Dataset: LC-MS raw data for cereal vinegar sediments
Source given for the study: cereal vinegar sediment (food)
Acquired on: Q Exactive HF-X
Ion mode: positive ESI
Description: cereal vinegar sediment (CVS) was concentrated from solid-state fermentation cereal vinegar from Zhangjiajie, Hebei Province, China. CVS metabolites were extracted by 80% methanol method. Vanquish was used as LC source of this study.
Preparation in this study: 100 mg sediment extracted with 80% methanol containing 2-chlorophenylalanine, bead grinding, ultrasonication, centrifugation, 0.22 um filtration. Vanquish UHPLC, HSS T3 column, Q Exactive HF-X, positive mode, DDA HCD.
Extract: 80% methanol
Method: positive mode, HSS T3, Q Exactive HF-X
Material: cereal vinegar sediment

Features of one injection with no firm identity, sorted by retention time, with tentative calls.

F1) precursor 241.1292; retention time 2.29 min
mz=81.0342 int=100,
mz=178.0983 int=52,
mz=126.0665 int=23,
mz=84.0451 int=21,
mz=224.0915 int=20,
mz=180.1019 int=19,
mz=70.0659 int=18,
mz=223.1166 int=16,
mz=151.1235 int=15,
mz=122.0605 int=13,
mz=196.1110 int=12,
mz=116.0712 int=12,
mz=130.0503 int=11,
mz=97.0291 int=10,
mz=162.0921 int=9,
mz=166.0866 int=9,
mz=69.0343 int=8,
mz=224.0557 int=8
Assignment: Candidate ion formulas, none certain: C10H17N4O3+ 0.87. If right, neutral C10H16N4O3, [M+H]+. Assuming C10H17N4O3+: assigned ions: 178.0983 C9H12N3O+, 166.0866 C9H12NO2+, 151.1235 C9H15N2+, 130.0503 C5H8NO3+, 126.0665 C5H8N3O+, 122.0605 C7H8NO+, 116.0712 C5H10NO2+, 97.0291 C5H5O2+, 84.0451 C4H6NO+, 81.0342 C5H5O+, 70.0659 C4H8N+, 69.0343 C4H5O+.

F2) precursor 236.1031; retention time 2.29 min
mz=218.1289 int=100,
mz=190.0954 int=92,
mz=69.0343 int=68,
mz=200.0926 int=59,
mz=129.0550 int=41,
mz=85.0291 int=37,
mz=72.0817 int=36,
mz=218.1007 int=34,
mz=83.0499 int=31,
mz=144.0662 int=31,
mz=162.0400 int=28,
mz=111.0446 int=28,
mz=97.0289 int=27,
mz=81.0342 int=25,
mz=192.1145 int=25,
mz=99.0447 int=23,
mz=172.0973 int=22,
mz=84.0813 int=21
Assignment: Mass differences fit CO2 to 192.1145. Fragments with one fitting formula: 144.0662 C6H10NO3+, 129.0550 C6H9O3+, 111.0446 C6H7O2+, 99.0447 C5H7O2+, 97.0289 C5H5O2+, 85.0291 C4H5O2+, 84.0813 C5H10N+, 83.0499 C5H7O+, 81.0342 C5H5O+, 72.0817 C4H10N+, 69.0343 C4H5O+.

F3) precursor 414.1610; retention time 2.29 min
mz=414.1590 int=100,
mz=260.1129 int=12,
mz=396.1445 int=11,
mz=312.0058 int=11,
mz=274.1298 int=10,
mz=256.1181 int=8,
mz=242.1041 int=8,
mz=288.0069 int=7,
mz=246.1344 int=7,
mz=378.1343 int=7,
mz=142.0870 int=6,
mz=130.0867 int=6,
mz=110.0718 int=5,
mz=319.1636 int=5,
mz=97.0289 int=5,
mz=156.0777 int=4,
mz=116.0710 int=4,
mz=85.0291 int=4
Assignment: Fragments with one fitting formula: 156.0777 C6H10N3O2+, 142.0870 C7H12NO2+, 130.0867 C6H12NO2+, 116.0710 C5H10NO2+, 110.0718 C5H8N3+, 97.0289 C5H5O2+, 85.0291 C4H5O2+.

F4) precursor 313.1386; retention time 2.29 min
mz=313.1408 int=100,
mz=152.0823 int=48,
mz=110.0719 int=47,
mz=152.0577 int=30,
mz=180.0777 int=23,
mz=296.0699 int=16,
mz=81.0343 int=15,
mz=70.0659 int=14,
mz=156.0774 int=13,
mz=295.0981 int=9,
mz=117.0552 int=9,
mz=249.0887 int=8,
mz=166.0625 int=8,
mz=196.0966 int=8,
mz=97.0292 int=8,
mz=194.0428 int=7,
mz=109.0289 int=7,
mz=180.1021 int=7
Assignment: Ion formula probably C14H21N2O6+. May be an in-source fragment.

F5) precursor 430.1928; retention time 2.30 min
mz=412.1856 int=100 C17H26N5O7+,
mz=430.1929 int=88 C17H28N5O8+ precursor,
mz=376.1639 int=17 C17H22N5O5+,
mz=128.0711 int=16 C6H10NO2+,
mz=70.0658 int=14 C4H8N+,
mz=286.1526 int=13 C11H20N5O4+,
mz=227.1031 int=12 C10H15N2O4+,
mz=352.1630 int=11 C15H22N5O5+,
mz=268.1083 int=10 C15H14N3O2+,
mz=394.1697 int=10,
mz=269.1258 int=9 C11H17N4O4+,
mz=116.0711 int=9 C5H10NO2+,
mz=338.1446 int=8,
mz=156.0775 int=8 C6H10N3O2+,
mz=322.1519 int=8,
mz=256.1305 int=8 C11H18N3O4+,
mz=144.0658 int=7 C6H10NO3+,
mz=298.1082 int=7
Assignment: Ion formula probably C17H28N5O8+. Estimated probability 0.53.

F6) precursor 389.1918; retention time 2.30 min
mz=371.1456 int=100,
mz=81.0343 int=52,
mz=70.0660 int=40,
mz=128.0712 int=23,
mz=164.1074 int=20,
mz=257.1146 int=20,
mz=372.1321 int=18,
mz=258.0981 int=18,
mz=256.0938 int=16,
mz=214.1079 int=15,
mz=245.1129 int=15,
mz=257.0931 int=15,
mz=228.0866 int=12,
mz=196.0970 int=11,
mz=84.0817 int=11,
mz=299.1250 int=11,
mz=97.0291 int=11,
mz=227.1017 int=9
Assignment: Fragments with one fitting formula: 164.1074 C10H14NO+, 128.0712 C6H10NO2+, 97.0291 C5H5O2+, 84.0817 C5H10N+, 81.0343 C5H5O+, 70.0660 C4H8N+.

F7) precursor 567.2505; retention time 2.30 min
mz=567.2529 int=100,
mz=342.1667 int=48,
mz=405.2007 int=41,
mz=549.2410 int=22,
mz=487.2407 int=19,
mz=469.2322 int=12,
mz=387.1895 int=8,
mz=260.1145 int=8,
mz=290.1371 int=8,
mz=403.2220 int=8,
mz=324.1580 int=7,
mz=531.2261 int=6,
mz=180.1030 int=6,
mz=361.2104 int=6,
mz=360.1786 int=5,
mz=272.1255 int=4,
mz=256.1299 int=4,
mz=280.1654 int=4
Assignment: Mass differences fit C6H10O5 to 405.2007, C6H12O6 to 387.1895.

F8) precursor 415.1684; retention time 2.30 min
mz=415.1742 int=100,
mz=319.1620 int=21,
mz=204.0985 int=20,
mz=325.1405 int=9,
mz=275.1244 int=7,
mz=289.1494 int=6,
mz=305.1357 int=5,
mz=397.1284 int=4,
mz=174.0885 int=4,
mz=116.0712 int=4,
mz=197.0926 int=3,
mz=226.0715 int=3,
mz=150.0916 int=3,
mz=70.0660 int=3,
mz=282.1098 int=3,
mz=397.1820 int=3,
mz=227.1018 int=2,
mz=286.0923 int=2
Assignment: Fragments with one fitting formula: 116.0712 C5H10NO2+, 70.0660 C4H8N+.

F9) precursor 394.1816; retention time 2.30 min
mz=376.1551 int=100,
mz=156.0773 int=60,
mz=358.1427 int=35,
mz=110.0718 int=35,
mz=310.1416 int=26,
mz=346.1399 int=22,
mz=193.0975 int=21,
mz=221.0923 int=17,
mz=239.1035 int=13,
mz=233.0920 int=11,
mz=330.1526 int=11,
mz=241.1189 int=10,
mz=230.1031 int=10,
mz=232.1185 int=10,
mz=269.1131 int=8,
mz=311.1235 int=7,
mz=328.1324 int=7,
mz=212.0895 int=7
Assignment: Fragments with one fitting formula: 156.0773 C6H10N3O2+, 110.0718 C5H8N3+.

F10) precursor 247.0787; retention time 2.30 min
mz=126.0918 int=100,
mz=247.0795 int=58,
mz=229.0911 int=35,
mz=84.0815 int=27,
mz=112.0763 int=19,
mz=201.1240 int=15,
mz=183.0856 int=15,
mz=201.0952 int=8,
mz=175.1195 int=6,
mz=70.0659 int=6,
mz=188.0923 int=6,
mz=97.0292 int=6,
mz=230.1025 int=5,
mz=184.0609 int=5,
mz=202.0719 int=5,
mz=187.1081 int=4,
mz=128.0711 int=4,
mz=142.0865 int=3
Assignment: Fragments with one fitting formula: 126.0918 C7H12NO+, 97.0292 C5H5O2+.

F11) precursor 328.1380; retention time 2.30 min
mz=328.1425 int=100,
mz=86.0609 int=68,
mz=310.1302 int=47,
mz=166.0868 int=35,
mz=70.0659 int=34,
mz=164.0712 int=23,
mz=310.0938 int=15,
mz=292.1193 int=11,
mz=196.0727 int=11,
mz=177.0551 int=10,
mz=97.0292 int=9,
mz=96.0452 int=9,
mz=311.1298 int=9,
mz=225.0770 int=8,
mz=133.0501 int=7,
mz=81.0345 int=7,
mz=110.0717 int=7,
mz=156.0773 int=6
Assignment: Candidate ion formulas, none certain: C15H22NO7+ 0.88. If right, neutral C15H21NO7, [M+H]+. Assuming C15H22NO7+: fragments: 310.1302 C15H20NO6+, 292.1193 C15H18NO5+, 225.0770 C11H13O5+, 177.0551 C10H9O3+, 166.0868 C9H12NO2+, 164.0712 C9H10NO2+, 133.0501 C5H9O4+, 97.0292 C5H5O2+, 96.0452 C5H6NO+, 86.0609 C4H8NO+, 81.0345 C5H5O+, 70.0659 C4H8N+. Mass differences fit H2O to 310.1302, 2 H2O to 292.1193, C6H10O5 to 166.0868.

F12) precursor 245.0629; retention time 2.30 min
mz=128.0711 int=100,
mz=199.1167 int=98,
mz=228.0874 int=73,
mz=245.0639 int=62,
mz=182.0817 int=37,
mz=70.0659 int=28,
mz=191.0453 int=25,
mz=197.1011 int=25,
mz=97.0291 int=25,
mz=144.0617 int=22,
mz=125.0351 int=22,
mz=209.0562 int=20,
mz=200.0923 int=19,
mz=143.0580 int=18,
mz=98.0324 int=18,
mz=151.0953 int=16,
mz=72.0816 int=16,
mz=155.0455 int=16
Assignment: No annotation.

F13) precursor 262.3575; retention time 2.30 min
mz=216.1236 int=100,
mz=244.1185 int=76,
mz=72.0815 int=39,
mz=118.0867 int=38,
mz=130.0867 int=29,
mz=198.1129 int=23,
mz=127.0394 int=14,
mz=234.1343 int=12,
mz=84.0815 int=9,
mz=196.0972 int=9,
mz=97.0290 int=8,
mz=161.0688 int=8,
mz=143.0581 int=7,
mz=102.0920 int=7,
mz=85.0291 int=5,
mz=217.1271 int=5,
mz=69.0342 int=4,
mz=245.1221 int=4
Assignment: Unknown.

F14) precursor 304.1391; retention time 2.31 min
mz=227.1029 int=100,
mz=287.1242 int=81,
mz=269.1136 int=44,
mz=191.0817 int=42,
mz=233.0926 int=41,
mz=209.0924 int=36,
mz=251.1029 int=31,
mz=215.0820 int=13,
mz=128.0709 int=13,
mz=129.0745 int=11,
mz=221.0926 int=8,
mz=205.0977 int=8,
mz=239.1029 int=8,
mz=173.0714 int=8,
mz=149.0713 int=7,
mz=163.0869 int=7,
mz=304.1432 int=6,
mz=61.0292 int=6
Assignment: Likely calcium adduct ion: CaC8H25N4O4Na+. Estimated probability 0.53.

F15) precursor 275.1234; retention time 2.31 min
mz=275.1240 int=100 C11H19N2O6+ precursor,
mz=257.1126 int=43,
mz=227.1033 int=37 C10H15N2O4+,
mz=209.0927 int=25 C10H13N2O3+,
mz=197.0925 int=24 C9H13N2O3+,
mz=191.0820 int=23 C10H11N2O2+,
mz=221.0928 int=22 C11H13N2O3+,
mz=239.1035 int=21 C11H15N2O4+,
mz=179.0821 int=12 C9H11N2O2+,
mz=203.0820 int=9 C11H11N2O2+,
mz=211.0720 int=9 C9H11N2O4+,
mz=175.0872 int=6 C10H11N2O+,
mz=149.0713 int=6 C8H9N2O+,
mz=193.0977 int=5 C10H13N2O2+,
mz=102.0557 int=4 C4H8NO2+,
mz=239.0704 int=4,
mz=230.1031 int=4 C10H16NO5+,
mz=161.0712 int=3 C9H9N2O+
Assignment: C11H19N2O6+; most likely C11H18N2O6 as [M+H]+. No structure assigned. Estimated probability 0.86.

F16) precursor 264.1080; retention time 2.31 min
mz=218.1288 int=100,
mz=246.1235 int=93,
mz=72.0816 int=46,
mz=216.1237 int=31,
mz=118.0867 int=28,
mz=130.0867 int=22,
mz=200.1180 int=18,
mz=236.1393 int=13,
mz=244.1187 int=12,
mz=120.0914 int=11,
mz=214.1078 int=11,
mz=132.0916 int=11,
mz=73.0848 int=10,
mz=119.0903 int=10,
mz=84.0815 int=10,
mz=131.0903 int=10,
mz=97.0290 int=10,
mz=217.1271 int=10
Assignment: Ion formula probably C10H18NO7+. This scan alone may not settle the call. Much of the strong signal is not assigned to this ion.

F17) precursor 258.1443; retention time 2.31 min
mz=84.0452 int=100 C4H6NO+,
mz=240.0880 int=60,
mz=183.1134 int=43 C9H15N2O2+,
mz=130.0503 int=37 C5H8NO3+,
mz=222.0763 int=32,
mz=212.1405 int=26 C10H18N3O2+,
mz=96.0450 int=26 C5H6NO+,
mz=241.0833 int=26,
mz=104.1077 int=21 C5H14NO+,
mz=241.1194 int=21 C11H17N2O4+,
mz=194.0817 int=20 C10H12NO3+,
mz=97.0291 int=20 C5H5O2+,
mz=142.0867 int=19 C7H12NO2+,
mz=70.0659 int=19 C4H8N+,
mz=168.0655 int=18 C8H10NO3+,
mz=129.0661 int=18 C5H9N2O2+,
mz=198.0764 int=18 C9H12NO4+,
mz=84.0815 int=17 C5H10N+
Assignment: Ion formula probably C11H20N3O4+. Another ion of the same compound would help confirm this. Estimated probability 0.52.

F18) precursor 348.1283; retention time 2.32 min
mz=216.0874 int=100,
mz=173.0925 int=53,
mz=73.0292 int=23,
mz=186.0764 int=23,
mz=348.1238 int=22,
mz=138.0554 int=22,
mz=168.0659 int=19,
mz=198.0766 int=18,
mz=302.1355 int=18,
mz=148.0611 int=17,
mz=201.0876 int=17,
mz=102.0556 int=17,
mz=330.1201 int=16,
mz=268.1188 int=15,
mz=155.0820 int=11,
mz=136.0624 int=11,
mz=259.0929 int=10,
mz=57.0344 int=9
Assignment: Mass differences fit H2O to 330.1201, C5H8O4 to 216.0874, C6H10O5 to 186.0764, C6H12O6 to 168.0659. Fragments with one fitting formula: 173.0925 C7H13N2O3+, 168.0659 C8H10NO3+, 155.0820 C7H11N2O2+, 148.0611 C5H10NO4+, 138.0554 C7H8NO2+, 136.0624 C5H6N5+, 102.0556 C4H8NO2+, 73.0292 C3H5O2+, 57.0344 C3H5O+.

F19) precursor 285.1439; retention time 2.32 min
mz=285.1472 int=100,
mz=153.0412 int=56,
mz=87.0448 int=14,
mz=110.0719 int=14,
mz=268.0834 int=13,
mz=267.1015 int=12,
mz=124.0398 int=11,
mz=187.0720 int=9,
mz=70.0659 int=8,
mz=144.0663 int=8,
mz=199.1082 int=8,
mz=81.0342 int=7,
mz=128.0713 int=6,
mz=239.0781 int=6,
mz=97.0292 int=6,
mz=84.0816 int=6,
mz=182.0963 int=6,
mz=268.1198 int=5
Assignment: Fragments with one fitting formula: 144.0663 C6H10NO3+, 128.0713 C6H10NO2+, 124.0398 C6H6NO2+, 110.0719 C5H8N3+, 97.0292 C5H5O2+, 87.0448 C4H7O2+, 84.0816 C5H10N+, 81.0342 C5H5O+, 70.0659 C4H8N+.

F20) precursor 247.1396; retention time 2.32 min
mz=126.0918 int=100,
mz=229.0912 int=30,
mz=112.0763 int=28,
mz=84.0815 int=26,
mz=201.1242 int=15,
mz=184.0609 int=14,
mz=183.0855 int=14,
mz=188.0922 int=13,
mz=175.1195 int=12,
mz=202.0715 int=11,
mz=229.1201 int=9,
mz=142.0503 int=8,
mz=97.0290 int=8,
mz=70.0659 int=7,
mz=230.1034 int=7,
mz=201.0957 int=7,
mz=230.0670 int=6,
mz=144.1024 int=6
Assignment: Fragments with one fitting formula: 144.1024 C7H14NO2+, 142.0503 C6H8NO3+, 112.0763 C6H10NO+, 84.0815 C5H10N+, 70.0659 C4H8N+.

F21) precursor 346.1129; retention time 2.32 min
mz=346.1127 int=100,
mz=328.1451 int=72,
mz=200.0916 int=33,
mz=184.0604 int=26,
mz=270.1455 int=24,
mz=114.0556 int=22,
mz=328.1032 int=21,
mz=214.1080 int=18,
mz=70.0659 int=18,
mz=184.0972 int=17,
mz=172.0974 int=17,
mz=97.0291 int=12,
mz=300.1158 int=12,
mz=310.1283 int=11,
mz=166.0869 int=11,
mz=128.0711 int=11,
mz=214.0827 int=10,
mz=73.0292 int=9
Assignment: Mass differences fit H2O to 328.1032, C6H10O5 to 184.0604. Fragments with one fitting formula: 172.0974 C8H14NO3+, 128.0711 C6H10NO2+, 114.0556 C5H8NO2+, 97.0291 C5H5O2+, 73.0292 C3H5O2+, 70.0659 C4H8N+.

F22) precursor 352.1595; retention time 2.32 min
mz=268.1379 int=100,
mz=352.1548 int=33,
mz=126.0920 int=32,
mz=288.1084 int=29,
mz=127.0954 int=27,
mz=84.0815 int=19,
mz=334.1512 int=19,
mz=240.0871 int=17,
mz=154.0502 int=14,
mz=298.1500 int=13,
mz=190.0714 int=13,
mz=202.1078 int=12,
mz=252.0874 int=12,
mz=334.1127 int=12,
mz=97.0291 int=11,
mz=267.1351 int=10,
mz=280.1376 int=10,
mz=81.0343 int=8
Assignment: Mass differences fit H2O to 334.1512. Fragments with one fitting formula: 154.0502 C7H8NO3+, 126.0920 C7H12NO+, 97.0291 C5H5O2+, 84.0815 C5H10N+, 81.0343 C5H5O+.

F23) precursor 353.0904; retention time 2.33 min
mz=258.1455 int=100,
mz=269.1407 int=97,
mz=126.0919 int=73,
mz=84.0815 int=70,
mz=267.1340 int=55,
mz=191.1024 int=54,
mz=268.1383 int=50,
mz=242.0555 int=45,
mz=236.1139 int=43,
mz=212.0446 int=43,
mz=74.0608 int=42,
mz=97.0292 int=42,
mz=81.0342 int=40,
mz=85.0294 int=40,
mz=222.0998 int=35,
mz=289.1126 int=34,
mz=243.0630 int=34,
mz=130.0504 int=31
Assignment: Fragments with one fitting formula: 130.0504 C5H8NO3+, 126.0919 C7H12NO+, 97.0292 C5H5O2+, 85.0294 C4H5O2+, 84.0815 C5H10N+, 81.0342 C5H5O+, 74.0608 C3H8NO+.

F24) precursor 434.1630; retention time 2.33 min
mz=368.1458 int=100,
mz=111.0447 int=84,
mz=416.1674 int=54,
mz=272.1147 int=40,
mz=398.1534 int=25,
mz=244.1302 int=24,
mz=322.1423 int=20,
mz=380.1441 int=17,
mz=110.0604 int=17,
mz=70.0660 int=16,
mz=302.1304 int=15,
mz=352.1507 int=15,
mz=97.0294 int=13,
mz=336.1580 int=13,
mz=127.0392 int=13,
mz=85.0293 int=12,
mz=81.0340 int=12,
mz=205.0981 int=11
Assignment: Fragments with one fitting formula: 127.0392 C6H7O3+, 111.0447 C6H7O2+, 110.0604 C6H8NO+, 97.0294 C5H5O2+, 85.0293 C4H5O2+, 81.0340 C5H5O+, 70.0660 C4H8N+.

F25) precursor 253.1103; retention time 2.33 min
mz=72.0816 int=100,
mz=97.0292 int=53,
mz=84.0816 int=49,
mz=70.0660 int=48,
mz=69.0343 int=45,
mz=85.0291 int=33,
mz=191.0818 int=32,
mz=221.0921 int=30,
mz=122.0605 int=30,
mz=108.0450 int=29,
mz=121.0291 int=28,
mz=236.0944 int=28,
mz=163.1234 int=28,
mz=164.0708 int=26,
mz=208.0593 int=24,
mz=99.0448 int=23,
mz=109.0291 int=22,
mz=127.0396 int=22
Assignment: Fragments with one fitting formula: 163.1234 C10H15N2+, 122.0605 C7H8NO+, 108.0450 C6H6NO+, 84.0816 C5H10N+, 72.0816 C4H10N+, 70.0660 C4H8N+, 69.0343 C4H5O+.
